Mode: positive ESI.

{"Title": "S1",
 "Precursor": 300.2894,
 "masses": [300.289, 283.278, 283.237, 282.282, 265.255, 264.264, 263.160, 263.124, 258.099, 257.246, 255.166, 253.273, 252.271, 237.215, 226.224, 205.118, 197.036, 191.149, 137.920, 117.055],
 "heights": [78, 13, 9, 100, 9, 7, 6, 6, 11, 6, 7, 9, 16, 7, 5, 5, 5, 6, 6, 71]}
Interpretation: Composition C18H38NO2+; not identified further. This scan alone may not settle the call. Retention time: 333 s.

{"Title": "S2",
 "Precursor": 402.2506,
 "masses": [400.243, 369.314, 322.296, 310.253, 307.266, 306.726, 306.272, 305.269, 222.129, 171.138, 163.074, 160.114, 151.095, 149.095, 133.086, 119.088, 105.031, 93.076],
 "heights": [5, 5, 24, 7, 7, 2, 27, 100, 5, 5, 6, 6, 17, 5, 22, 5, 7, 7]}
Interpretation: Likely formula C17H36O7S ([M+NH4]+, ion C17H40NO7S+). Likely class: Organic sulfuric acids and derivatives. Estimated probability 0.83. Retention time: 334 s.
Chance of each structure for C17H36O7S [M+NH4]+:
- 2-[2-(2-undecoxyethoxy)ethoxy]ethyl hydrogen sulfate, CCCCCCCCCCCOCCOCCOCCOS(=O)(=O)O, p=0.47
- other, p=0.53
Annotated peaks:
- 119.088 C6H15S+
- 133.086 C6H13O3+
- 149.095 C10H13O+
- 151.095 C6H15O4+
- 160.114 C8H18NS+
- 171.138 C10H19O2+
- 305.269 C17H37O4+ loss of H3NO3S

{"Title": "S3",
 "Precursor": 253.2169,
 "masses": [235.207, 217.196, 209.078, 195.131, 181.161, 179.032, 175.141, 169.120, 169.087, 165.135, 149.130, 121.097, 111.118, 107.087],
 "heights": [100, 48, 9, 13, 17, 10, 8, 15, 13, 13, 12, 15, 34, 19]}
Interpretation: Likely formula C16H28O2 ([M+H]+, ion C16H29O2+). Estimated probability 0.79. Retention time: 335 s.
Chance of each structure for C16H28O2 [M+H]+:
- 5-[3-(2,4-diethylcyclopentyl)propyl]oxolan-2-one, CCC1CC(CC)C(CCCC2CCC(=O)O2)C1, p=0.17
- 7-[2-(4-methylcyclohexyl)propyl]oxepan-2-one, CC1CCC(C(C)CC2CCCCC(=O)O2)CC1, p=0.10
- 16-methyl-1-oxacyclohexadec-7-en-2-one, CC1CCCCCCCC=CCCCCC(=O)O1, p=0.09
- 15-ethyl-1-oxacyclopentadec-7-en-2-one, CCC1CCCCCCC=CCCCCC(=O)O1, p=0.06
- other, p=0.58
Annotated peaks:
- 111.118 C8H15+
- 217.196 C16H25+ loss of 2 H2O
- 235.207 C16H27O+ loss of H2O

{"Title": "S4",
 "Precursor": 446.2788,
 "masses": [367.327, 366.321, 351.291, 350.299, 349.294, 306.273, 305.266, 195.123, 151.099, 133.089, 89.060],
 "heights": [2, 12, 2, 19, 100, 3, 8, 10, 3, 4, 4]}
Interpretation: Tentatively CCCCCCCCCCCOCCOCCOCCOCCOS(=O)(=O)O or a related isomer (C19H40O8S, [M+NH4]+). Likely class: Organic sulfuric acids and derivatives. Estimated probability 0.60. Retention time: 336 s.
Chance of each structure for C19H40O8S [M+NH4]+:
- CCCCCCCCCCCOCCOCCOCCOCCOS(=O)(=O)O, p=0.60
- other, p=0.40
Annotated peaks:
- 89.060 C4H9O2+
- 195.123 C8H19O5+
- 305.266 C17H37O4+
- 349.294 C19H41O5+ loss of H3NO3S

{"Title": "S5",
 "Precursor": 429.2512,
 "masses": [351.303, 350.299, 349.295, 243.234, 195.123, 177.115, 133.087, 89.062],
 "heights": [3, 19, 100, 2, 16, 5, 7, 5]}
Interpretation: Tentatively CCCCCCCCCCCOCCOCCOCCOCCOS(=O)(=O)O or a related isomer (C19H40O8S, [M+H]+). Likely class: Organic sulfuric acids and derivatives. Estimated probability 0.54. Retention time: 337 s.
Chance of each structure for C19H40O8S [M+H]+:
- CCCCCCCCCCCOCCOCCOCCOCCOS(=O)(=O)O, p=0.54
- other, p=0.46
Annotated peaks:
- 133.087 C6H13O3+
- 195.123 C8H19O5+
- 349.295 C19H41O5+ loss of SO3

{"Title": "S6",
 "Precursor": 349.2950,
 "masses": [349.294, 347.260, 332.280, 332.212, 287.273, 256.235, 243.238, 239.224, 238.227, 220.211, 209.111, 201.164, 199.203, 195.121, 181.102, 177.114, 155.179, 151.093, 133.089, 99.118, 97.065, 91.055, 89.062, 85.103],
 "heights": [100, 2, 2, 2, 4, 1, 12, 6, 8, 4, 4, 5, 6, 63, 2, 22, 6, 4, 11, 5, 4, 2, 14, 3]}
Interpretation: Likely formula C19H40O5 ([M+H]+, ion C19H41O5+). Likely class: Organooxygen compounds. Estimated probability 0.84. Retention time: 337 s.
Chance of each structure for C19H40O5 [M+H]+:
- 2-[2-[2-(2-undecoxyethoxy)ethoxy]ethoxy]ethanol, CCCCCCCCCCCOCCOCCOCCOCCO, p=0.38
- 2-[2-[2-[2-(2-methyldecoxy)ethoxy]ethoxy]ethoxy]ethanol, CCCCCCCCC(C)COCCOCCOCCOCCO, p=0.05
- 2-[2-[2-[2-(3-methyldecoxy)ethoxy]ethoxy]ethoxy]ethanol, CCCCCCCC(C)CCOCCOCCOCCOCCO, p=0.05
- 2-[2-[2-[2-(7-methyldecoxy)ethoxy]ethoxy]ethoxy]ethanol, CCCC(C)CCCCCCOCCOCCOCCOCCO, p=0.04
- 2-[2-[2-[2-(4-methyldecoxy)ethoxy]ethoxy]ethoxy]ethanol, CCCCCCC(C)CCCOCCOCCOCCOCCO, p=0.03
- other, p=0.45
Annotated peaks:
- 97.065 C6H9O+
- 155.179 C11H23+
- 195.121 C8H19O5+
- 349.294 precursor

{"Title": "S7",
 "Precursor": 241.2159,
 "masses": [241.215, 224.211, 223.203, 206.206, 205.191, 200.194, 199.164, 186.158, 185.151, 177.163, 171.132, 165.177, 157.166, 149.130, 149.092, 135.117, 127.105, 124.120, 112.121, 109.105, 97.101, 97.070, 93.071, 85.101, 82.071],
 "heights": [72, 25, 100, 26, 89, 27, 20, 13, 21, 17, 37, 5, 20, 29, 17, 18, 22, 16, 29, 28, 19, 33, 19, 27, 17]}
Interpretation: Likely formula C15H28O2 ([M+H]+, ion C15H29O2+). Some main peaks are unassigned, so the spectrum may be mixed. Retention time: 338 s.

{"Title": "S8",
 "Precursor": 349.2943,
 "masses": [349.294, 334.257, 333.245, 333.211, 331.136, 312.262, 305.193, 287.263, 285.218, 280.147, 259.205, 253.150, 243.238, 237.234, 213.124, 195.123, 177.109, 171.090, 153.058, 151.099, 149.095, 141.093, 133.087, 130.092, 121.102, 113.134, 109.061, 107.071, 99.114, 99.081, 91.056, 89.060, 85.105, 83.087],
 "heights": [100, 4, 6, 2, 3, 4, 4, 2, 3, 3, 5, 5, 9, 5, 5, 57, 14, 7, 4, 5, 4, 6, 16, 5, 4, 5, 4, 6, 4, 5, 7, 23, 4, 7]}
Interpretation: Likely formula C19H40O5 ([M+H]+, ion C19H41O5+). Likely class: Organooxygen compounds. Estimated probability 0.83. Retention time: 339 s.
Annotated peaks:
- 99.081 C6H11O+
- 107.071 C4H11O3+
- 121.102 C9H13+
- 149.095 C10H13O+
- 195.123 C8H19O5+
- 349.294 precursor

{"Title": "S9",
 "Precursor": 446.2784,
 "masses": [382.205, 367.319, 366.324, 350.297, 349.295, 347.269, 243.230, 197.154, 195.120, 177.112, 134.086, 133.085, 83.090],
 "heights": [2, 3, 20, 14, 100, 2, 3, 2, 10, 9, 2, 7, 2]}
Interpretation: Tentatively CCCCCCCCCCCOCCOCCOCCOCCOS(=O)(=O)O or a related isomer (C19H40O8S, [M+NH4]+). Likely class: Organic sulfuric acids and derivatives. Estimated probability 0.60. Retention time: 339 s.
Chance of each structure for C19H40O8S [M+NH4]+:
- CCCCCCCCCCCOCCOCCOCCOCCOS(=O)(=O)O, p=0.60
- other, p=0.40
Annotated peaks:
- 133.085 C6H13O3+
- 177.112 C8H17O4+
- 195.120 C12H19S+
- 349.295 C19H41O5+ loss of H3NO3S

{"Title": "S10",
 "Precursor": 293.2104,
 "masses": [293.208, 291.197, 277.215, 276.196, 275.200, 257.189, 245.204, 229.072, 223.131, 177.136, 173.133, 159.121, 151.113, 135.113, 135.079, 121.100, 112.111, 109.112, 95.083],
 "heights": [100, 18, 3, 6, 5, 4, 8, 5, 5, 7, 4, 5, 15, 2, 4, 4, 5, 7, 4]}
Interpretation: Best ion formula, uncertain: C18H29O3+. Retention time: 339 s.

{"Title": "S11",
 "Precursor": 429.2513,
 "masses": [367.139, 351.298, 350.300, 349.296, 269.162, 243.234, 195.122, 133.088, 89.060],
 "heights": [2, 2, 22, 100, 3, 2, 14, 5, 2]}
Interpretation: Best ion formula, uncertain: C19H41O8S+. This ion alone may not settle the call. Estimated probability 0.84. Retention time: 340 s.
Annotated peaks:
- 195.122 C8H19O5+
- 349.296 C19H41O5+ loss of SO3

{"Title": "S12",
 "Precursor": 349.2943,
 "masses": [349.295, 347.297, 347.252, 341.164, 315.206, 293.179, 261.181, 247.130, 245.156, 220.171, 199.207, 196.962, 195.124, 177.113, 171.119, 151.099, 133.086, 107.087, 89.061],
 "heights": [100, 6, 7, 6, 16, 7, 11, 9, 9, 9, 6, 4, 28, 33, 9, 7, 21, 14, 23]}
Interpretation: Best ion formula, uncertain: C19H41O5+. Retention time: 340 s.

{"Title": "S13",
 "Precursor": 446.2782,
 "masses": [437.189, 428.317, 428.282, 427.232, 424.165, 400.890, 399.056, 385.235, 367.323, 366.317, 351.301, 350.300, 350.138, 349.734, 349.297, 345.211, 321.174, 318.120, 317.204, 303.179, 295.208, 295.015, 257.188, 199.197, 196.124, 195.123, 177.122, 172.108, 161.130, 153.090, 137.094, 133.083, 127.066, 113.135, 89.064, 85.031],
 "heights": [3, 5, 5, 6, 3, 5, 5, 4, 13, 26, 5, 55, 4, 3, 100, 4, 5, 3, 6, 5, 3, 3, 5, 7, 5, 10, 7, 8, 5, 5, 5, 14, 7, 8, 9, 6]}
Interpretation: Best ion formula, uncertain: C19H44NO8S+. This ion alone may not settle the call. Estimated probability 0.82. Retention time: 341 s.
Annotated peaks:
- 153.090 C9H13O2+
- 195.123 C8H19O5+
- 345.211 C18H33O4S+
- 349.297 C19H41O5+ loss of H3NO3S

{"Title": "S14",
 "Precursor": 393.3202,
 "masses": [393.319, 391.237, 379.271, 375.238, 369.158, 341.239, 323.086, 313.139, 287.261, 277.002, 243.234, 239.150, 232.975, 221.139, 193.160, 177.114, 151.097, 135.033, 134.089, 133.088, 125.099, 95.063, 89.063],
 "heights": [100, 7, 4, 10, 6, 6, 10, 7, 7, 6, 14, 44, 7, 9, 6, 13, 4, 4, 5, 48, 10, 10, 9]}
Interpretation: Best ion formula, uncertain: C21H45O6+. Retention time: 342 s.

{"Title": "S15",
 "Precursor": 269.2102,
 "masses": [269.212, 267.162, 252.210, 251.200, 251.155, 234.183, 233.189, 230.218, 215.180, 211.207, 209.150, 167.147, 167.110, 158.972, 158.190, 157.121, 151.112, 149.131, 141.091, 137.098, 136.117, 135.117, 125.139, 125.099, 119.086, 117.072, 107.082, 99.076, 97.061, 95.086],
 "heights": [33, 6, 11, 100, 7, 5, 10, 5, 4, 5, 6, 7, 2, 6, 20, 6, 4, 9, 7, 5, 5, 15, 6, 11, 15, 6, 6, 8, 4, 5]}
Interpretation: Likely formula C16H28O3 ([M+H]+, ion C16H29O3+). Estimated probability 0.79. Retention time: 342 s.
Annotated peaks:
- 95.086 C7H11+
- 119.086 C9H11+
- 135.117 C10H15+
- 141.091 C8H13O2+
- 151.112 C10H15O+
- 157.121 C9H17O2+
- 211.207 C14H27O+ loss of C2H2O2
- 233.189 C16H25O+ loss of 2 H2O
- 251.200 C16H27O2+ loss of H2O
- 269.212 precursor

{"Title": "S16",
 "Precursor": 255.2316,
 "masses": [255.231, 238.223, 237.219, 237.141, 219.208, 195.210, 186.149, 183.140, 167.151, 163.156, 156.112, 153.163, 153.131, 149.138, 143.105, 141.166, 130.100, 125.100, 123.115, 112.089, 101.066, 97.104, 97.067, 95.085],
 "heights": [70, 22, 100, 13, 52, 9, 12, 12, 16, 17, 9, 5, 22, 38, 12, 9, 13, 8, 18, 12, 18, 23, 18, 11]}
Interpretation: Likely formula C16H30O2 ([M+H]+, ion C16H31O2+). Retention time: 343 s.

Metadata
Source: Homo sapiens
MS platform: maXis
Preparation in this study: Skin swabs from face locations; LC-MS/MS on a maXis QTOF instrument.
Study design: Skin swabs from the faces of 6 volunteers were profiled by MS/MS before and during daily use of a facial cleanser. Samples came from several face locations at a washout baseline and at several times after first use and after 2 weeks of use. The design tests how the cleanser changes the skin chemistry over time.
Treatment: Colgate facial cleanser
Material: facial skin swab
Time: day 1, 4 hours after first use
Project: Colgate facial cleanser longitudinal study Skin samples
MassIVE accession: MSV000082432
